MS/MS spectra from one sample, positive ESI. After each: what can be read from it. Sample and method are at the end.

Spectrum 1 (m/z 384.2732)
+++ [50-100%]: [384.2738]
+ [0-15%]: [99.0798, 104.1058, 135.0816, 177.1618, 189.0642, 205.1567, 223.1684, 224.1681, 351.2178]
Tentative composition C21H38NO5+. This scan alone may not settle the call. RT 4.3 min.

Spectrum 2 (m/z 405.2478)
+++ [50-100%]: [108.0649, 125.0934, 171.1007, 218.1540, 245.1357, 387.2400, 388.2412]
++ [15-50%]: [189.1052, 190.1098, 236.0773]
Tentative composition C21H35F2O5+. This scan alone may not settle the call. Some main peaks are unassigned, so the spectrum may be mixed. RT 4.3 min.

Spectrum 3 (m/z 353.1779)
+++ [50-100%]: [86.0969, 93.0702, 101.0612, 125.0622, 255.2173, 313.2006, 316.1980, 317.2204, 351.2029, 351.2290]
Fragments with one fitting formula: 93.0702 C7H9+, 86.0969 C5H12N+. No formula scored well. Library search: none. RT 4.3 min.

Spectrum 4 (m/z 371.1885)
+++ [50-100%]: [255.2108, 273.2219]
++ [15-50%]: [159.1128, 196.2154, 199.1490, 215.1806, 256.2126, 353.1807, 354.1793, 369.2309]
The ion is C19H31O5S+. Some main peaks are unassigned, so the spectrum may be mixed. RT 4.3 min.

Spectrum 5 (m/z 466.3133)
+++ [50-100%]: [319.2404 [C24H31+ (C2H13NO6 lost)], 337.2498 [C24H33O+ (C2H11NO5 lost)], 412.2833 [C26H38NO3+ (3 H2O lost)], 413.2860 [C23H41O6+ (C3H3N lost)], 430.2970 [C26H40NO4+ (2 H2O lost)], 448.3040 [C26H42NO5+ (H2O lost)]]
++ [15-50%]: [169.0966, 223.1452, 431.3003, 466.3156 [C26H44NO6+ precursor]]
[M+H]+ of C26H43NO6; a weak lead is glycocholic acid, CC(CCC(=O)NCC(=O)O)C1CCC2C3C(O)CC4CC(O)CCC4(C)C3CC(O)C12C or something close to it. This scan alone may not settle the call. Confidence 0.53. RT 4.3 min.

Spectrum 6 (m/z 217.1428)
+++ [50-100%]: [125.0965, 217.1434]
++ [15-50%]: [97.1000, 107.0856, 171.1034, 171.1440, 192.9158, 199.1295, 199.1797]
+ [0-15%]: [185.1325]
The ion is C11H21O4+. This scan alone may not settle the call. RT 4.4 min.

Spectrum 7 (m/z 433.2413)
+++ [50-100%]: [227.1279 [C12H19O4+], 245.1400 [C12H21O5+ (C9H16O4 lost)], 255.2082 [C19H27+ (C2H10O9 lost)], 415.2285 [C21H35O8+ (H2O lost)]]
++ [15-50%]: [171.1021 [C9H15O3+], 173.1313 [C13H17+], 189.1173, 241.1439 [C13H21O4+ (C8H16O5 lost)], 397.2237 [C21H33O7+ (2 H2O lost)], 431.2440]
Tentative composition C21H37O9+. RT 4.4 min.

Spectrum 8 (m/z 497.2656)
+++ [50-100%]: [464.2796, 497.2662 [C25H41N2O6S+ precursor]]
++ [15-50%]: [89.0602, 133.0878, 188.0351 [C10H6NO3+], 189.1581 [C9H21N2O2+], 285.0875 [C12H17N2O4S+], 319.2221, 339.2740 [C21H39OS+ (C4H2N2O5 lost)], 482.3057]
Tentative composition C25H41N2O6S+. This scan alone may not settle the call. Confidence 0.70. RT 4.4 min.

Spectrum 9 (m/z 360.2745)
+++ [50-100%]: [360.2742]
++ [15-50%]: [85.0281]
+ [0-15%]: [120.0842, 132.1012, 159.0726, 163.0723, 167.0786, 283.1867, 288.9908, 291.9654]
Tentative composition C19H38NO5+. RT 4.5 min.

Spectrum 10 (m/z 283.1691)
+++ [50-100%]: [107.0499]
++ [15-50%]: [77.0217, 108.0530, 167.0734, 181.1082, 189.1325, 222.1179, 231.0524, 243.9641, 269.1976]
Tentative composition C19H23O2+. This scan alone may not settle the call. Some main peaks are unassigned, so the spectrum may be mixed. RT 4.5 min.

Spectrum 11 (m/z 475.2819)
+++ [50-100%]: [179.0473, 279.2296, 297.2419 [C18H33O3+ (C5H10N2O3S lost)], 475.2784]
++ [15-50%]: [127.1135, 158.0913, 179.1411, 243.2280, 261.2222, 295.2286]
Tentative composition C23H43N2O6S+. This scan alone may not settle the call. Confidence 0.70. RT 4.5 min.

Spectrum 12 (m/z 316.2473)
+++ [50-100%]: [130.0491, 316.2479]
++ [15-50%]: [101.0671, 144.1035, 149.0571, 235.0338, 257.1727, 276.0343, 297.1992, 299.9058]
Tentative composition C17H34NO4+. Some main peaks are unassigned, so the spectrum may be mixed. RT 4.5 min.

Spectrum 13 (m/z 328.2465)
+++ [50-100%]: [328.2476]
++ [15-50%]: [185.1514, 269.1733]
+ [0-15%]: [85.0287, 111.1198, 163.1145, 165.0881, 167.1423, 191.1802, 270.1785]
A weak lead: CAR 11:0;O, C18H35NO5, [M+H-H2O]+. RT 4.5 min.

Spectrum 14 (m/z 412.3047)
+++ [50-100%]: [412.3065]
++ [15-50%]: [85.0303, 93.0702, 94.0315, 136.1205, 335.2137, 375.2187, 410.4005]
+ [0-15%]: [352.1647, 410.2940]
Tentative composition C23H42NO5+. This scan alone may not settle the call. Some main peaks are unassigned, so the spectrum may be mixed. RT 4.6 min.

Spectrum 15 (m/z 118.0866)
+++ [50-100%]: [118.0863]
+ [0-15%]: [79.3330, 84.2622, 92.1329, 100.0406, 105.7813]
Tentative composition C5H12NO2+. This scan alone may not settle the call. RT 4.6 min.

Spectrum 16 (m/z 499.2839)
+++ [50-100%]: [187.1448 [C9H19N2O2+], 497.2662, 499.2816 [C25H43N2O6S+ precursor]]
++ [15-50%]: [115.0793, 164.9174, 165.1622 [C12H21+], 185.1297 [C9H17N2O2+], 233.1800, 320.2405, 481.2014]
Tentative composition C25H43N2O6S+. This scan alone may not settle the call. Confidence 0.77. RT 4.6 min.

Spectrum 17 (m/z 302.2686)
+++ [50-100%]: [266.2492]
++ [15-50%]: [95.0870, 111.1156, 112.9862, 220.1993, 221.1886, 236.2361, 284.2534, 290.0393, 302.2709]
Tentative composition C17H36NO3+. RT 4.7 min.

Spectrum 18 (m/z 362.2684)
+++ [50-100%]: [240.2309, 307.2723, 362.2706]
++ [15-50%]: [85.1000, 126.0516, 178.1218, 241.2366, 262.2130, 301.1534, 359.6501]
Tentative composition C22H36NO3+. Some main peaks are unassigned, so the spectrum may be mixed. RT 4.7 min.

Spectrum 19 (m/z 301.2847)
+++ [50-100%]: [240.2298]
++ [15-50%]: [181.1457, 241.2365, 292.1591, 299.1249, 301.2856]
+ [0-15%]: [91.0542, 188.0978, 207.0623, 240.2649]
Tentative composition C17H37N2O2+. This scan alone may not settle the call. RT 4.8 min.

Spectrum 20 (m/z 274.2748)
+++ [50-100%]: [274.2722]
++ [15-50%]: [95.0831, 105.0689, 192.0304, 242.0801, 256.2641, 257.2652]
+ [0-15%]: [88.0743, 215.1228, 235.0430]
The ion is C16H36NO2+. RT 4.8 min.

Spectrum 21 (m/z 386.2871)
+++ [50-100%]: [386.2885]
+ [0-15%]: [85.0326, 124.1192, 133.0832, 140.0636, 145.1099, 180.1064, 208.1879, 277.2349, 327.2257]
Tentative composition C21H40NO5+. This scan alone may not settle the call. RT 4.8 min.

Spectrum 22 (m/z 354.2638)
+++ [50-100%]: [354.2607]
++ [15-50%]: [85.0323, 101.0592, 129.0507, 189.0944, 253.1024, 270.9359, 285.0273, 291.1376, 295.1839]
Tentative composition C20H36NO4+. This scan alone may not settle the call. Some main peaks are unassigned, so the spectrum may be mixed. RT 4.9 min.

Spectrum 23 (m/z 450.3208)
+++ [50-100%]: [414.3008 [C26H40NO3+ (2 H2O lost)]]
++ [15-50%]: [339.2631, 415.3028, 432.3117 [C26H42NO4+ (H2O lost)], 433.3156]
+ [0-15%]: [158.0785, 215.1770, 225.1632 [C17H21+], 321.2586 [C24H33+ (C2H11NO5 lost)], 416.3070]
Ion C26H44NO5+, likely [M+H]+ of C26H43NO5; structure open. This scan alone may not settle the call. Confidence 0.73. RT 4.9 min.
Chance of each structure for C26H43NO5 [M+H]+: glycodeoxycholic acid, CC(CCC(=O)NCC(=O)O)C1CCC2C3CCC4CC(O)CCC4(C)C3CC(O)C12C: 30%; Glycohyodeoxycholic acid, CC(CCC(=O)NCC(=O)O)C1CCC2C3CC(O)C4CC(O)CCC4(C)C3CCC12C: 6%; CC(CCC(=O)NCC(=O)O)C1CCC2C3C(O)CC4C(O)CCCC4(C)C3CCC12C: 3%; other: 61%

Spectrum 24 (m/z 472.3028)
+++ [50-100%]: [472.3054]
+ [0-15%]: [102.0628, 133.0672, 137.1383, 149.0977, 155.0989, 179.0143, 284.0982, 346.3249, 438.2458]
The ion is C26H43NNaO5+. This ion alone may not settle the call. RT 4.9 min.

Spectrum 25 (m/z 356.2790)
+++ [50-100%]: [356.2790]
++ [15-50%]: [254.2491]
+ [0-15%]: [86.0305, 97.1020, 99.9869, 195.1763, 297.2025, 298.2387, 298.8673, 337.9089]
Tentative composition C20H38NO4+. RT 5.1 min.

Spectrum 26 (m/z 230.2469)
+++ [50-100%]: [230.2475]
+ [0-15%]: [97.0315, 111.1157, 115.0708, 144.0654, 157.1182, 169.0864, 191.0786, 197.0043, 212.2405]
The ion is C14H32NO+. This scan alone may not settle the call. RT 5.1 min.

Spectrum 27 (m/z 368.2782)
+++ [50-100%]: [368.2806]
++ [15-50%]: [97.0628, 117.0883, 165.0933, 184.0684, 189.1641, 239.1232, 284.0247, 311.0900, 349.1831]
Tentative composition C21H38NO4+. This scan alone may not settle the call. Some main peaks are unassigned, so the spectrum may be mixed. RT 5.1 min.

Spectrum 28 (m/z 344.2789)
+++ [50-100%]: [344.2805 [C19H38NO4+ precursor]]
++ [15-50%]: [240.2320 [C15H30NO+ (C4H8O3 lost)]]
+ [0-15%]: [85.0307, 151.1558, 183.1737 [C12H23O+ (C7H15NO3 lost)], 241.2328, 241.2736, 247.9548, 285.2072 [C16H29O4+ (C3H9N lost)], 335.3230]
Tentative composition C19H38NO4+. Confidence 0.69. RT 5.1 min.

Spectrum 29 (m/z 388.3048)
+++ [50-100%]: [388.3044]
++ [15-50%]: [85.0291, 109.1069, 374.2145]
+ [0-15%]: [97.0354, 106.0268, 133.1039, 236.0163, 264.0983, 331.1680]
Tentative composition C21H42NO5+. This scan alone may not settle the call. Some main peaks are unassigned, so the spectrum may be mixed. RT 5.1 min.

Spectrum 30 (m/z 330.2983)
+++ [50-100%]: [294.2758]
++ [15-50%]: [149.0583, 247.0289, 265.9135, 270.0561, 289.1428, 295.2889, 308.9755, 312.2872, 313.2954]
Tentative composition C19H40NO3+. This scan alone may not settle the call. RT 5.2 min.

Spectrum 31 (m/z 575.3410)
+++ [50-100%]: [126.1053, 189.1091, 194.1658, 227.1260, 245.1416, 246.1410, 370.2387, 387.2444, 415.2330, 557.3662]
The ion is C29H51O11+. This scan alone may not settle the call. Some main peaks are unassigned, so the spectrum may be mixed. RT 5.3 min.

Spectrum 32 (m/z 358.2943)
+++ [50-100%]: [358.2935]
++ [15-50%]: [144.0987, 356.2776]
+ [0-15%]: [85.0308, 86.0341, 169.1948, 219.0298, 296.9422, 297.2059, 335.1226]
Fragments with one fitting formula: 169.1948 C12H25+. No formula scored well. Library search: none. RT 5.3 min.

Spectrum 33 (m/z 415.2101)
+++ [50-100%]: [119.0848 [C9H11+]]
++ [15-50%]: [135.0807 [C9H11O+]]
+ [0-15%]: [85.0297 [C4H5O2+], 91.0541 [C7H7+], 120.0883, 136.0833, 144.0987, 147.0656 [C6H11O4+], 413.3171, 415.2101 [C24H31O6+ precursor]]
Tentative composition C24H31O6+. Confidence 0.54. RT 5.3 min.

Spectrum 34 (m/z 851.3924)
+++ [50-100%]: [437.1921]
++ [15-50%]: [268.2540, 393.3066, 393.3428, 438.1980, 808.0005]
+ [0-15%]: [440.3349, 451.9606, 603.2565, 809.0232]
Tentative composition C48H60NaO12+. This ion alone may not settle the call. Some main peaks are unassigned, so the spectrum may be mixed. RT 5.3 min.

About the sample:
Organism: Homo sapiens
Instrument: maXis
Material: skin swab, Armpit
Method: C18 positive ESI, maXis Q-TOF
Treatment: common beauty products applied
Clinical group: healthy
Time: week 4
Data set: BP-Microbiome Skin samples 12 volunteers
